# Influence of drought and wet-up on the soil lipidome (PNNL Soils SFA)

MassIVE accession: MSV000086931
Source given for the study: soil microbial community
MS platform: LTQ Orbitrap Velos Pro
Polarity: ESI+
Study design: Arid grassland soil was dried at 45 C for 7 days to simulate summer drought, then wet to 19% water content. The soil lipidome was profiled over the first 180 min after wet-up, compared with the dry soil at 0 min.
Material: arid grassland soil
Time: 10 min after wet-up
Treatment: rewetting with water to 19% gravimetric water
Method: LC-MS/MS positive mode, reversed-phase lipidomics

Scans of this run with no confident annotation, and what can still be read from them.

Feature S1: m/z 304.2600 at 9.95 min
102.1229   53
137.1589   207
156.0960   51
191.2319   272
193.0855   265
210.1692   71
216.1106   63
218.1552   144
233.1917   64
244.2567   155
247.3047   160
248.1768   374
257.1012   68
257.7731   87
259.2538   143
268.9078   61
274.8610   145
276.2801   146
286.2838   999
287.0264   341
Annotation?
Tentative composition C18H35NNaO+. Another ion of the same compound would help confirm this. Much of the strong signal is not assigned to this ion.

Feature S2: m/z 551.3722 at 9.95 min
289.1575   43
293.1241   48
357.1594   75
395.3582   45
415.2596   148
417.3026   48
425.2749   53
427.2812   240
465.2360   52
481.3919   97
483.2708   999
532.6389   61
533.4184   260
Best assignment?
Tentative composition C35H51O5+. A better scan would help confirm this. Much of the strong signal is not assigned to this ion.

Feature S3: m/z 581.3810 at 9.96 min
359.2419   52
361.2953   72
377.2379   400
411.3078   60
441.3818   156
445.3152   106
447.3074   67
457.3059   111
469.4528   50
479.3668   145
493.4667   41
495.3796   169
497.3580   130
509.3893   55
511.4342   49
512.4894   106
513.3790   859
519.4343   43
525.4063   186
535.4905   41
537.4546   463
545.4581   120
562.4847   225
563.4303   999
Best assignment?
Tentative composition C36H53O6+. A better scan would help confirm this. Much of the strong signal is not assigned to this ion.

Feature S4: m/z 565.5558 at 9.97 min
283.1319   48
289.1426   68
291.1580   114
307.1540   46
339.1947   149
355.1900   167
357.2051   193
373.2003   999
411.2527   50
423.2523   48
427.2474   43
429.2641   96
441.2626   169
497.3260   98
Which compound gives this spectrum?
Tentative composition C36H71N2O2+. What was isolated is the M+2 isotope of that ion.

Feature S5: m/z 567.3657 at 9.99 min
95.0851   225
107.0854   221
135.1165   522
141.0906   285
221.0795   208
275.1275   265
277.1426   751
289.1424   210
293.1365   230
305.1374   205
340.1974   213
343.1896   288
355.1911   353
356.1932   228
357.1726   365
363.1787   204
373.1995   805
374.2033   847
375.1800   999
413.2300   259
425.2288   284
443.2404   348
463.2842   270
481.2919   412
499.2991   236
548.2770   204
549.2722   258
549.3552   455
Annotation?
Likely formula C35H50O6 ([M+H]+, ion C35H51O6+). Estimated probability 0.74.
Peak assignments: 549.3552 C35H49O5+ loss of H2O | 481.2919 C30H41O5+ loss of C5H10O | 463.2842 C30H39O4+ loss of C5H12O2 | 443.2404 C26H35O6+ loss of C9H16 | 413.2300 C25H33O5+ loss of C10H18O | 375.1800 C21H27O6+ loss of C14H24 | 373.1995 C22H29O5+ loss of C13H22O | 363.1787 C20H27O6+ | 343.1896 C21H27O4+ | 305.1374 C17H21O5+ | 293.1365 C16H21O5+ | 289.1424 C17H21O4+ | 277.1426 C16H21O4+ | 275.1275 C16H19O4+ | 221.0795 C12H13O4+ | 141.0906 C8H13O2+ | 135.1165 C10H15+ | 107.0854 C8H11+ | 95.0851 C7H11+

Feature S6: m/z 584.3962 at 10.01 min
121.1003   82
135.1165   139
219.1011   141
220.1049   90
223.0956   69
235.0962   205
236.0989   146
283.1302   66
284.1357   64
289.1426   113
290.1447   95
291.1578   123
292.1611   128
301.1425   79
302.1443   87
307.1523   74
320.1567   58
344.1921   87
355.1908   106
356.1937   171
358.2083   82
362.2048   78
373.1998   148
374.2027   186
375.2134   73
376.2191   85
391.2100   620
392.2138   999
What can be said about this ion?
Small ions: 135.1165 C10H15+, 121.1003 C9H13+.

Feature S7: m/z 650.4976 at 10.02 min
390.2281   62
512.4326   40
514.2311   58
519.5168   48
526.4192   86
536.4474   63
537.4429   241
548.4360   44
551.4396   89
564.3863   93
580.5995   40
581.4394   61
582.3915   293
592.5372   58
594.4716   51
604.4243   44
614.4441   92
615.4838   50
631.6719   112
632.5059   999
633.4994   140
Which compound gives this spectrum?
Tentative composition C38H68NO7+. A better scan would help confirm this.

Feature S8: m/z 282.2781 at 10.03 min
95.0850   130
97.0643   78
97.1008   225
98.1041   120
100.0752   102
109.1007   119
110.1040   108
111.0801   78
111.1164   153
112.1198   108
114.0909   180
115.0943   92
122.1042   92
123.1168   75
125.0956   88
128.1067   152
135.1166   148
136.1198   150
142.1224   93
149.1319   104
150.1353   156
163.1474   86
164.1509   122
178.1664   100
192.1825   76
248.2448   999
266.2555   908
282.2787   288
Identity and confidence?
The ion is C18H36NO+. Much of the strong signal is not assigned to this ion.

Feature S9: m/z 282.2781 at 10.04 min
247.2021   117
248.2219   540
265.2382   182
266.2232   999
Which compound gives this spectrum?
Tentative composition C18H36NO+. A better scan would help confirm this. Much of the strong signal is not assigned to this ion.

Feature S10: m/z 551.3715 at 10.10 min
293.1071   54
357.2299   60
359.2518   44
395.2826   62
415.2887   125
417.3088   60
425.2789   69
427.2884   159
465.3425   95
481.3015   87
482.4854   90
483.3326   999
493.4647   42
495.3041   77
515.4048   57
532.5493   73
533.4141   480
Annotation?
Tentative composition C35H51O5+. A better scan would help confirm this. Much of the strong signal is not assigned to this ion.

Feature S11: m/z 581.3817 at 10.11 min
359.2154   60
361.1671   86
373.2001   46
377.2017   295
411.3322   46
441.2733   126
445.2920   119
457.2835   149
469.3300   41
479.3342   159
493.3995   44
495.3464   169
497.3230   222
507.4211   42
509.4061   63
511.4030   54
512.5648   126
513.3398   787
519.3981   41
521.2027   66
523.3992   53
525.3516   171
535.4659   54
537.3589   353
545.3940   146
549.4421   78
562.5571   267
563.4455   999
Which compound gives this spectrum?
Tentative composition C36H53O6+. Much of the strong signal is not assigned to this ion.

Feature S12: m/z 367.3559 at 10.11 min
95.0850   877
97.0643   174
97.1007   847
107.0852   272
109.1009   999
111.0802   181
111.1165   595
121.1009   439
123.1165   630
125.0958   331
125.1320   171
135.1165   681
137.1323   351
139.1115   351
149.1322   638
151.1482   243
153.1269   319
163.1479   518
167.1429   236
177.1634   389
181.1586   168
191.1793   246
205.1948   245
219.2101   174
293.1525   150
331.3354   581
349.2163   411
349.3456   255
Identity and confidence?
A weak lead: FA 24:1, C24H46O2, [M+H]+. Estimated probability 0.52.
Peak assignments: 349.3456 C24H45O+ loss of H2O | 331.3354 C24H43+ loss of 2 H2O | 191.1793 C14H23+ loss of C10H24O2 | 181.1586 C12H21O+ loss of C12H26O | 177.1634 C13H21+ loss of C11H26O2 | 167.1429 C11H19O+ | 163.1479 C12H19+ | 153.1269 C10H17O+ | 151.1482 C11H19+ | 149.1322 C11H17+ | 139.1115 C9H15O+ | 137.1323 C10H17+ | 135.1165 C10H15+ | 125.1320 C9H17+ | 125.0958 C8H13O+ | 123.1165 C9H15+ | 121.1009 C9H13+ | 111.1165 C8H15+ | 111.0802 C7H11O+ | 109.1009 C8H13+ | 107.0852 C8H11+ | 97.1007 C7H13+ | 97.0643 C6H9O+ | 95.0850 C7H11+

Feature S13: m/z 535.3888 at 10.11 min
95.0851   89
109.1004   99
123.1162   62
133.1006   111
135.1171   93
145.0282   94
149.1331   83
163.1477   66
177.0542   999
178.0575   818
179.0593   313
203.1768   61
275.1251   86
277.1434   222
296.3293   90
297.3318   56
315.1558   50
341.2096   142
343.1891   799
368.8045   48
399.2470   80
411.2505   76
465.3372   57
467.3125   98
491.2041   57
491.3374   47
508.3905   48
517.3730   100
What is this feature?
Small ions: 163.1477 C12H19+, 135.1171 C10H15+, 133.1006 C10H13+, 123.1162 C9H15+, 109.1004 C8H13+, 95.0851 C7H11+.

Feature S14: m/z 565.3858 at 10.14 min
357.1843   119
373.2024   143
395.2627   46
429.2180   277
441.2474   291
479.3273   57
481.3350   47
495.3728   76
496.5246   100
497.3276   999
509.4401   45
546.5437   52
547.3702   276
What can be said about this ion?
Tentative composition C36H53O5+. A better scan would help confirm this.

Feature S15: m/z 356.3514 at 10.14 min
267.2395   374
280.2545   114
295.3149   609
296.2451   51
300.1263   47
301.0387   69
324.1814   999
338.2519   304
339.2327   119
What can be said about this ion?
Tentative composition C22H46NO2+. Much of the strong signal is not assigned to this ion.

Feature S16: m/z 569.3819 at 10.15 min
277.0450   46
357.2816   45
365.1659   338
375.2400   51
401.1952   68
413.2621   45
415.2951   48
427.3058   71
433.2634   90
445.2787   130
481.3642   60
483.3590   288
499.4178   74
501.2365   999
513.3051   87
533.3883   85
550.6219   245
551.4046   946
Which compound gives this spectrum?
The ion is C35H53O6+. A better scan would help confirm this. Much of the strong signal is not assigned to this ion.

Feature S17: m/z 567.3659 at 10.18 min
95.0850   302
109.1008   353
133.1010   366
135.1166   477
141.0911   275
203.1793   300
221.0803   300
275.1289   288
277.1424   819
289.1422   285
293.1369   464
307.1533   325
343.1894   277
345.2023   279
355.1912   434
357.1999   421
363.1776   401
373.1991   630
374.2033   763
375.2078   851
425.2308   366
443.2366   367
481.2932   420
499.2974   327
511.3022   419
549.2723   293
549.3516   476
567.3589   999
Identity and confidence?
Likely formula C35H50O6 ([M+H]+, ion C35H51O6+). Estimated probability 0.76.
Peak assignments: 511.3022 C31H43O6+ loss of C4H8 | 481.2932 C30H41O5+ loss of C5H10O | 425.2308 C26H33O5+ loss of C9H18O | 373.1991 C22H29O5+ loss of C13H22O | 343.1894 C21H27O4+ | 307.1533 C17H23O5+ | 293.1369 C16H21O5+ | 289.1422 C17H21O4+ | 277.1424 C16H21O4+ | 221.0803 C12H13O4+ | 203.1793 C15H23+ | 141.0911 C8H13O2+ | 135.1166 C10H15+ | 133.1010 C10H13+ | 109.1008 C8H13+ | 95.0850 C7H11+

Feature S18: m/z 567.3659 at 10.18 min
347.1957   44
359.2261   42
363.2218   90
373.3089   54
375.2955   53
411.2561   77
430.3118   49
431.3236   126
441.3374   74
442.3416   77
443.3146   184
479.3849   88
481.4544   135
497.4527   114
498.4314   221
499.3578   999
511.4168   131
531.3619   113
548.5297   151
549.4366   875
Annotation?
Tentative composition C35H51O6+. A better scan would help confirm this. Much of the strong signal is not assigned to this ion.

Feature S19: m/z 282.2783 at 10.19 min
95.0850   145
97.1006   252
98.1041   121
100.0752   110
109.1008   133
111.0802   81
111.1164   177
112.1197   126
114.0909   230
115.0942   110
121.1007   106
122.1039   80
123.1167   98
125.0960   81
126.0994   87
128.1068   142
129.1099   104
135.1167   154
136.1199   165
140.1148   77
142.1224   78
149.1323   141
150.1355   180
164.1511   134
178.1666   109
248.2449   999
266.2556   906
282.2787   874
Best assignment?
The ion is C18H36NO+. Much of the strong signal is not assigned to this ion.
